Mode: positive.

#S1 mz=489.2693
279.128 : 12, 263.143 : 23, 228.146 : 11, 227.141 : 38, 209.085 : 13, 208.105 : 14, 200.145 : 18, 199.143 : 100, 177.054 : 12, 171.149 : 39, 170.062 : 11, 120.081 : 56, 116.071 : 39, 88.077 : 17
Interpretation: Best ion formula, uncertain: C25H37N4O6+. Observed at 3.6 min.
Fragment ions: m/z 116.071 C5H10NO2+ | m/z 120.081 C8H10N+ | m/z 171.149 C9H19N2O+ | m/z 177.054 C10H9O3+ | m/z 199.143 C10H19N2O2+ | m/z 227.141 C14H17N3+• | m/z 263.143 C19H19O+ | m/z 279.128 C9H19N4O6+

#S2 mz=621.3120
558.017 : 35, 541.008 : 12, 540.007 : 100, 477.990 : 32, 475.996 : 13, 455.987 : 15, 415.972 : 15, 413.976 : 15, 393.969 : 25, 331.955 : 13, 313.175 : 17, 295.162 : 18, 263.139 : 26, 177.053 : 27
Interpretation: Best ion formula, uncertain: C30H45N4O10+. Another ion of the same compound would help confirm this. Much of the strong signal is not assigned to this ion. Observed at 3.6 min.

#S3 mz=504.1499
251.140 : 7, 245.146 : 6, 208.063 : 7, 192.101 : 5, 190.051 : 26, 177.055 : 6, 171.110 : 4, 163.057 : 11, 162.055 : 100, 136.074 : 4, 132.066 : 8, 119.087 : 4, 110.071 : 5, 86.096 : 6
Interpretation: Best ion formula, uncertain: C24H26NO11+. This scan alone may not settle the call. Observed at 3.6 min.
Fragment ions: m/z 86.096 C5H12N+ | m/z 162.055 C9H8NO2+ | m/z 177.055 C10H9O3+ | m/z 192.101 C11H14NO2+

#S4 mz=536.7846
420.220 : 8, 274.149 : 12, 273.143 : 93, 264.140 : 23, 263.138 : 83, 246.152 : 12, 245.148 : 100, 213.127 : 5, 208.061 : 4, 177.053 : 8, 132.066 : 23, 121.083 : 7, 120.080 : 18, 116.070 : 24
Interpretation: Small ions: 132.066 C5H10NO3+, 120.080 C8H10N+, 116.070 C5H10NO2+. Possible markers: 120.080 (phenylalanine immonium). Observed at 3.7 min.

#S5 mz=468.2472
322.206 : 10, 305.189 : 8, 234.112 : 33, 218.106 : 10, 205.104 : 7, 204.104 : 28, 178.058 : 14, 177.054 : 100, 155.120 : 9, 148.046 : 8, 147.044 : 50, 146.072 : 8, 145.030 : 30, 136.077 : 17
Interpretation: [M+H]+ of C26H33N3O5; a weak lead is COc1cc(C=CC(=O)NCCCCNCCCNC(=O)C=Cc2ccc(O)cc2)ccc1O or something close to it. Observed at 3.7 min.
Fragment ions: m/z 146.072 C8H8N3+ | m/z 147.044 C9H7O2+ | m/z 177.054 C10H9O3+ | m/z 234.112 C13H16NO3+ | m/z 305.189 C22H25O+
Structure candidates for C26H33N3O5 [M+H]+, most likely first: COc1cc(C=CC(=O)NCCCCNCCCNC(=O)C=Cc2ccc(O)cc2)ccc1O, p=0.06 | COc1cc(C=CC(=O)NCCCNCCCCNC(=O)C=Cc2ccc(O)cc2)ccc1O, p=0.05 | COc1cc(C=CC(=O)N(CCCCN)CCCNC(=O)C=Cc2ccc(O)cc2)ccc1O, p=0.04 | COc1cc(C=CC(=O)N(CCCN)CCCCNC(=O)C=Cc2ccc(O)cc2)ccc1O, p=0.04 | COc1cc(C=CC(=O)NCCCN(CCCCN)C(=O)C=Cc2ccc(O)cc2)ccc1O, p=0.03 | other, p=0.78

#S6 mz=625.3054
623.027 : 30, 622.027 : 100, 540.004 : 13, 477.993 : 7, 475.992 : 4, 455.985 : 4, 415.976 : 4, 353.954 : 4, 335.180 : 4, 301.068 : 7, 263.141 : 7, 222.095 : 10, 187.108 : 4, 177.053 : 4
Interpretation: Likely formula C29H44N4O11 ([M+H]+, ion C29H45N4O11+). Much of the strong signal is not assigned to this ion. Observed at 3.7 min.

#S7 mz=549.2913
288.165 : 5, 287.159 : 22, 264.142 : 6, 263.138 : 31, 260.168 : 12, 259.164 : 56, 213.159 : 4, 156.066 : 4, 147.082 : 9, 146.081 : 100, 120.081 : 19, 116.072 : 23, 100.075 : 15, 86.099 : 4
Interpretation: Best ion formula, uncertain: C27H41N4O8+. Observed at 3.7 min.
Fragment ions: m/z 100.075 C5H10NO+ | m/z 120.081 C8H10N+ | m/z 146.081 C6H12NO3+ | m/z 156.066 C7H10NO3+ | m/z 213.159 C11H21N2O2+ | m/z 259.164 C12H23N2O4+ | m/z 263.138 C14H19N2O3+ | m/z 287.159 C13H23N2O5+

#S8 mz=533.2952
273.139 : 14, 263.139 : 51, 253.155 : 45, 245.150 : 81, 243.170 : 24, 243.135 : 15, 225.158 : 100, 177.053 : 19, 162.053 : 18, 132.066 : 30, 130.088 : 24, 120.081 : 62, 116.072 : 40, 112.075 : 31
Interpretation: Likely formula C27H40N4O7 ([M+H]+, ion C27H41N4O7+). Observed at 3.7 min.
Fragment ions: m/z 112.075 C6H10NO+ | m/z 120.081 C8H10N+ | m/z 162.053 C7H6N4O+• | m/z 177.053 C8H7N3O2+• | m/z 225.158 C12H21N2O2+ | m/z 243.135 C14H17N3O+• | m/z 243.170 C12H23N2O3+ | m/z 245.150 C11H21N2O4+ | m/z 253.155 C13H21N2O3+ | m/z 263.139 C14H19N2O3+

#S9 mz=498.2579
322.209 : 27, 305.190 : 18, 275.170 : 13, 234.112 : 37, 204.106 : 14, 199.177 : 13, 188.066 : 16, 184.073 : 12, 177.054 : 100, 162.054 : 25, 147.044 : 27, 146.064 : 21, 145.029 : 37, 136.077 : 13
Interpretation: [M+H]+ of C27H35N3O6; a weak lead is Di-feruloyl-spermidine, COc1cc(C=CC(=O)NCCCCNCCCNC(=O)C=Cc2ccc(O)c(OC)c2)ccc1O or something close to it. Observed at 3.7 min.
Fragment ions: m/z 145.029 C9H5O2+ | m/z 147.044 C9H7O2+ | m/z 162.054 C9H8NO2+ | m/z 177.054 C10H9O3+ | m/z 184.073 C9H12O4+• | m/z 188.066 C6H10N3O4+ | m/z 234.112 C13H16NO3+ | m/z 305.190 C22H25O+
Structure candidates for C27H35N3O6 [M+H]+, most likely first: Di-feruloyl-spermidine, COc1cc(C=CC(=O)NCCCCNCCCNC(=O)C=Cc2ccc(O)c(OC)c2)ccc1O, p=0.38 | COc1cc(C=CC(=O)NCCCCN(CCCN)C(=O)C=Cc2ccc(O)c(OC)c2)ccc1O, p=0.07 | COc1cc(C=CC(=O)NCCCN(CCCCN)C(=O)C=Cc2ccc(O)c(OC)c2)ccc1O, p=0.05 | other, p=0.50

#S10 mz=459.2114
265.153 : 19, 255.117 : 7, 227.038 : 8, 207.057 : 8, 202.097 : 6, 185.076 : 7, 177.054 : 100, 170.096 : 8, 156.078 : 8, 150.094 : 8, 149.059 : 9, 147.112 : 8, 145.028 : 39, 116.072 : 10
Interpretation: Best ion formula, uncertain: C24H31N2O7+. Observed at 3.8 min.
Fragment ions: m/z 145.028 C9H5O2+ | m/z 147.112 C6H15N2O2+ | m/z 149.059 C9H9O2+ | m/z 170.096 C12H12N+ | m/z 177.054 C10H9O3+ | m/z 185.076 C4H13N2O6+ | m/z 255.117 C8H19N2O7+ | m/z 265.153 C14H21N2O3+

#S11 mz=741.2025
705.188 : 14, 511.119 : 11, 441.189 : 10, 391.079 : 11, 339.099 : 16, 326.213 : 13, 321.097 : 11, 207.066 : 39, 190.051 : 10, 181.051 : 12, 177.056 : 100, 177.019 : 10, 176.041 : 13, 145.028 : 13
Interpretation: Best ion formula, uncertain: C36H37O17+. This scan alone may not settle the call. Observed at 3.8 min.

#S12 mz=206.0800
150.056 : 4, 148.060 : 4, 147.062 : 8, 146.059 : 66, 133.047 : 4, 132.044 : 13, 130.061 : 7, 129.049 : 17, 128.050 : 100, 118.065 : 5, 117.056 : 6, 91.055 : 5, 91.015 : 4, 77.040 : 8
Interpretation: [M+H]+ of C11H11NO3; best candidate, uncertain: Methyl oxindole-3-acetate, COC(=O)CC1C(=O)Nc2ccccc21. Likely class: Indoles and derivatives. Observed at 3.8 min.
Fragment ions: m/z 91.055 C7H7+ | m/z 118.065 C8H8N+ (C3H4O3 lost) | m/z 128.050 C9H6N+ (C2H6O3 lost) | m/z 132.044 C8H6NO+ (C3H6O2 lost) | m/z 146.059 C9H8NO+ (C2H4O2 lost)
Structure candidates for C11H11NO3 [M+H]+, most likely first: Methyl oxindole-3-acetate, COC(=O)CC1C(=O)Nc2ccccc21, p=0.67 | 2-(4-oxo-2,3-dihydro-1H-quinolin-2-yl)acetic acid, O=C(O)CC1CC(=O)c2ccccc2N1, p=0.04 | other, p=0.29

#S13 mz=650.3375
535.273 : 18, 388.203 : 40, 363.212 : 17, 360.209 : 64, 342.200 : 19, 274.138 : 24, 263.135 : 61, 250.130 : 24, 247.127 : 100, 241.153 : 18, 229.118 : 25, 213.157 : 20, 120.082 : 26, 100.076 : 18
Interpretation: Likely formula C31H47N5O10 ([M+H]+, ion C31H48N5O10+). Observed at 3.9 min.
Fragment ions: m/z 100.076 C5H10NO+ | m/z 229.118 C10H17N2O4+ | m/z 250.130 C11H16N5O2+ | m/z 263.135 C9H19N4O5+ | m/z 274.138 C11H20N3O5+ | m/z 360.209 C11H30N5O8+ | m/z 388.203 C12H30N5O9+ | m/z 535.273 C26H39N4O8+

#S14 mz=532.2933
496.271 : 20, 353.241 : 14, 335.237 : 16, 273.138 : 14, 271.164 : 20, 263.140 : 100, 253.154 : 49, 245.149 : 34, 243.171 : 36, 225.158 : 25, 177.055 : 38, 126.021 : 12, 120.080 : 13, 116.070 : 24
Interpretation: Best ion formula, uncertain: C26H46NO8S+. This scan alone may not settle the call. Observed at 3.9 min.

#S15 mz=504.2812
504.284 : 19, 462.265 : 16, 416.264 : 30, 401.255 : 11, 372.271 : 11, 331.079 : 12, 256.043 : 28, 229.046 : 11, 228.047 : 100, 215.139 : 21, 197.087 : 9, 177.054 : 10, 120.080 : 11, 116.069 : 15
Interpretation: Best ion formula, uncertain: C25H38N5O6+. This spectrum alone may not be enough to confirm it. Observed at 3.9 min.
Fragment ions: m/z 120.080 C8H10N+ | m/z 177.054 C10H9O3+ | m/z 197.087 C4H13N4O5+ | m/z 215.139 C10H19N2O3+ | m/z 229.046 C8H9N2O6+ | m/z 256.043 C8H8N4O6+• | m/z 331.079 C15H13N3O6+• | m/z 416.264 C22H34N5O3+ (C3H4O3 lost) | m/z 504.284 precursor

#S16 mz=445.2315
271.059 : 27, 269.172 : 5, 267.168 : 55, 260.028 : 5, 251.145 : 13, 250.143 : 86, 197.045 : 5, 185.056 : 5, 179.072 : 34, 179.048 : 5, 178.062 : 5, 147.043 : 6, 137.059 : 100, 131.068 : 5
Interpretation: [M+H]+ of C24H32N2O6; best candidate, uncertain: JBIR-94, COc1cc(CCC(=O)NCCCCNC(=O)CCc2ccc(O)c(OC)c2)ccc1O. Likely class: Phenols. Observed at 3.9 min.
Fragment ions: m/z 137.059 C8H9O2+ | m/z 147.043 C9H7O2+ | m/z 179.048 C13H7O+ | m/z 179.072 C13H9N+• | m/z 185.056 C7H9N2O4+ | m/z 250.143 C14H20NO3+ | m/z 271.059 C15H11O5+
Structure candidates for C24H32N2O6 [M+H]+, most likely first: JBIR-94, COc1cc(CCC(=O)NCCCCNC(=O)CCc2ccc(O)c(OC)c2)ccc1O, p=0.57 | COc1ccc(CCC(=O)NCCCCNC(=O)CCc2ccc(OC)c(O)c2)cc1O (in silico), p=0.03 | other, p=0.40

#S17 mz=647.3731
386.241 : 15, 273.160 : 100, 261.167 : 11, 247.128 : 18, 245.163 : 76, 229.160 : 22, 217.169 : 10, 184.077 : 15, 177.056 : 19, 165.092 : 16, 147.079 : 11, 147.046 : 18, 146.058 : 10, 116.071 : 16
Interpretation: Small ions: 116.071 C5H10NO2+. Observed at 3.9 min.

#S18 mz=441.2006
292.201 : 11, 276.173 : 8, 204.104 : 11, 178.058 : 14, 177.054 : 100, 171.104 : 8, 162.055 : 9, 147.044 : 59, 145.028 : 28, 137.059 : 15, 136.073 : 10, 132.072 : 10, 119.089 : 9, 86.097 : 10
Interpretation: [M+H]+ of C24H28N2O6; a weak lead is Diferuloyl putrescine, COc1cc(C=CC(=O)NCCCCNC(=O)C=Cc2ccc(O)c(OC)c2)ccc1O or something close to it. Observed at 4.0 min.
Fragment ions: m/z 137.059 C8H9O2+ | m/z 145.028 C9H5O2+ | m/z 147.044 C9H7O2+ | m/z 162.055 C9H8NO2+ | m/z 177.054 C10H9O3+ | m/z 276.173 C20H22N+
Structure candidates for C24H28N2O6 [M+H]+, most likely first: Diferuloyl putrescine, COc1cc(C=CC(=O)NCCCCNC(=O)C=Cc2ccc(O)c(OC)c2)ccc1O, p=0.44 | other, p=0.56

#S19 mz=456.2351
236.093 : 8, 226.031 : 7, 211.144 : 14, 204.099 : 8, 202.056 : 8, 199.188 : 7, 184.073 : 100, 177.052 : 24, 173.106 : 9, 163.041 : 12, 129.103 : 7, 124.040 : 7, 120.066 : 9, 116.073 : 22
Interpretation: Likely formula C19H38NO9P ([M+H]+, ion C19H39NO9P+). This scan alone may not settle the call. Observed at 4.0 min.
Fragment ions: m/z 124.040 C6H6NO2+ | m/z 184.073 C5H15NO4P+ | m/z 211.144 C9H24O3P+
Structure candidates for C19H38NO9P [M+H]+, most likely first: CCCCCC(=O)OC(COC(=O)CCCCO)COP(=O)([O-])OCC[N+](C)(C)C (in silico), p=0.08 | CCOC(=O)CCCCCCCC(=O)OC(CO)COP(=O)([O-])OCC[N+](C)(C)C (in silico), p=0.03 | other, p=0.89

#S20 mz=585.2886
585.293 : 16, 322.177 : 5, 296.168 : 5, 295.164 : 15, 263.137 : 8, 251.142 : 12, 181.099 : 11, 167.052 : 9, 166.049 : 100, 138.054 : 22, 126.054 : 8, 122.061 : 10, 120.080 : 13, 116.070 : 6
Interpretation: Small ions: 120.080 C8H10N+, 116.070 C5H10NO2+. Observed at 4.0 min.

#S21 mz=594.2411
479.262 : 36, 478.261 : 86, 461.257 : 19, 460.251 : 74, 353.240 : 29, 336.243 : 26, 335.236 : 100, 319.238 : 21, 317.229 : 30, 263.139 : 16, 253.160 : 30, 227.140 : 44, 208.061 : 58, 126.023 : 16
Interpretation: Likely formula C26H43NO10S2 ([M+H]+, ion C26H44NO10S2+). Observed at 4.0 min.
Fragment ions: m/z 208.061 C10H10NO4+ | m/z 253.160 C15H25OS+ | m/z 317.229 C21H33S+ | m/z 335.236 C24H31O+ | m/z 336.243 C24H32O+• | m/z 478.261 C22H40NO10+

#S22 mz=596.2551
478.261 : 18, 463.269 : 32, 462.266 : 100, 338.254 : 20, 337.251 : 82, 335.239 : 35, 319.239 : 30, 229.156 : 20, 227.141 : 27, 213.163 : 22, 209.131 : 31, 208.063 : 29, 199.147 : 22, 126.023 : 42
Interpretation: [M+H]+ of C26H45NO10S2; a weak lead is 3-Sulfocholyltaurine, CC(CCC(=O)NCCS(=O)(=O)O)C1CCC2C3C(O)CC4CC(OS(=O)(=O)O)CCC4(C)C3CC(O)C12C or something close to it. Observed at 4.1 min.
Fragment ions: m/z 199.147 C15H19+ | m/z 208.063 C7H14NO4S+ | m/z 209.131 C16H17+ | m/z 213.163 C16H21+ | m/z 335.239 C21H35OS+ | m/z 337.251 C24H33O+ | m/z 462.266 C22H40NO9+ | m/z 478.261 C22H40NO10+
Structure candidates for C26H45NO10S2 [M+H]+, most likely first: 3-Sulfocholyltaurine, CC(CCC(=O)NCCS(=O)(=O)O)C1CCC2C3C(O)CC4CC(OS(=O)(=O)O)CCC4(C)C3CC(O)C12C, p=0.40 | CC(CCC(=O)NCCS(=O)(=O)O)C1CCC2C3C(OS(=O)(=O)O)CC4CC(O)CCC4(C)C3CC(O)C12C, p=0.13 | CC(CCC(=O)NCCS(=O)(=O)O)C1CCC2C3C(OS(=O)(=O)O)C(O)C4CC(O)CCC4(C)C3CCC12C, p=0.06 | other, p=0.41

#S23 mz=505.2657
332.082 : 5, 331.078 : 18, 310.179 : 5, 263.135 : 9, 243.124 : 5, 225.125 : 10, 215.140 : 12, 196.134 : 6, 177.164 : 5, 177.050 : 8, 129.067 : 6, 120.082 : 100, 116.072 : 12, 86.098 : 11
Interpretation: Best ion formula, uncertain: C25H37N4O7+. This scan alone may not settle the call. Observed at 4.1 min.

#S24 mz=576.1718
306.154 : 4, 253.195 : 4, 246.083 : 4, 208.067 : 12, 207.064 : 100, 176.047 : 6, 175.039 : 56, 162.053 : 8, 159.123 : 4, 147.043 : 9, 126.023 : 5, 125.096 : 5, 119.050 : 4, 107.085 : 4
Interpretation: Best ion formula, uncertain: C27H30NO13+. This scan alone may not settle the call. Observed at 4.1 min.
Fragment ions: m/z 107.085 C8H11+ | m/z 125.096 C8H13O+ | m/z 175.039 C10H7O3+ | m/z 207.064 C11H11O4+ | m/z 253.195 C19H25+

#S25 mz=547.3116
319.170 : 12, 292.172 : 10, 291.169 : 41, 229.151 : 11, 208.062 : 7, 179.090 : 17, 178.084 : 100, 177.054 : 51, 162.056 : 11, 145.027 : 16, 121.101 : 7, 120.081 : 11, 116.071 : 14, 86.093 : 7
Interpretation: Likely formula C28H42N4O7 ([M+H]+, ion C28H43N4O7+). This scan alone may not settle the call. Observed at 4.1 min.
Fragment ions: m/z 116.071 C5H10NO2+ | m/z 120.081 C8H10N+ | m/z 121.101 C9H13+ | m/z 177.054 C10H9O3+ | m/z 291.169 C16H23N2O3+

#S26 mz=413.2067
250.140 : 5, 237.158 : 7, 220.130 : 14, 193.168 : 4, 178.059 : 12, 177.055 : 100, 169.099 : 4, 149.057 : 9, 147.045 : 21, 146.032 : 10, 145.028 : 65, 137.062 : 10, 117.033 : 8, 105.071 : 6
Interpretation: Likely formula C23H28N2O5 ([M+H]+, ion C23H29N2O5+). Likely class: Cinnamic acids and derivatives. Observed at 4.1 min.
Fragment ions: m/z 105.071 C8H9+ | m/z 117.033 C8H5O+ | m/z 145.028 C9H5O2+ | m/z 177.055 C10H9O3+ | m/z 237.158 C13H21N2O2+
Structure candidates for C23H28N2O5 [M+H]+, most likely first: COc1cc(C=CC(=O)NCCCCNC(=O)CCc2ccc(O)cc2)ccc1O (in silico), p=0.15 | COc1cc(C=CC(=O)N(CCCCN)C(=O)CCc2ccc(O)cc2)ccc1O (in silico), p=0.03 | other, p=0.82

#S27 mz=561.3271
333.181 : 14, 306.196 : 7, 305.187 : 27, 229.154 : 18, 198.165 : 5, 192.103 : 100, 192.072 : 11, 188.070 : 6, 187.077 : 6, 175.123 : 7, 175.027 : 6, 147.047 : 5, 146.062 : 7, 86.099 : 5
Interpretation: The ion is C29H45N4O7+. This scan alone may not settle the call. Observed at 4.1 min.

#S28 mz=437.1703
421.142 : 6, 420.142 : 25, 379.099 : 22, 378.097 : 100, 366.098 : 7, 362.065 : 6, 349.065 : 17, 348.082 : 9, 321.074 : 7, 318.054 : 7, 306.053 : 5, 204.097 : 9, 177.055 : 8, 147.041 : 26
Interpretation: Best ion formula, uncertain: C24H25N2O6+. This spectrum alone may not be enough to confirm it. Observed at 4.2 min.
Fragment ions: m/z 177.055 C10H9O3+ | m/z 321.074 C19H13O5+ | m/z 366.098 C20H16NO6+ (C4H9N lost) | m/z 378.097 C21H16NO6+ (C3H9N lost) | m/z 420.142 C24H22NO6+ (NH3 lost)

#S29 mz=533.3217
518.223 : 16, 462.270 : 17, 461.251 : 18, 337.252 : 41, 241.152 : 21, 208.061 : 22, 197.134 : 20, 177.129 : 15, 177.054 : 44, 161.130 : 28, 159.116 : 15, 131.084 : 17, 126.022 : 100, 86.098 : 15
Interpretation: Best ion formula, uncertain: C26H49N2O7S+. Another ion of the same compound would help confirm this. Observed at 4.2 min.
Fragment ions: m/z 126.022 C2H8NO3S+ | m/z 159.116 C12H15+ | m/z 177.054 C10H9O3+ | m/z 197.134 C12H21S+ | m/z 208.061 C10H10NO4+

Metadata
Source: Mus musculus
MS platform: maXis
Preparation in this study: Fecal extracts analysed by LC-MS/MS on a maXis qTOF instrument; solvent blanks were run between samples.
Time: 48 hours
Method: maXis qTOF, LC-MS/MS
Material: feces
Treatment: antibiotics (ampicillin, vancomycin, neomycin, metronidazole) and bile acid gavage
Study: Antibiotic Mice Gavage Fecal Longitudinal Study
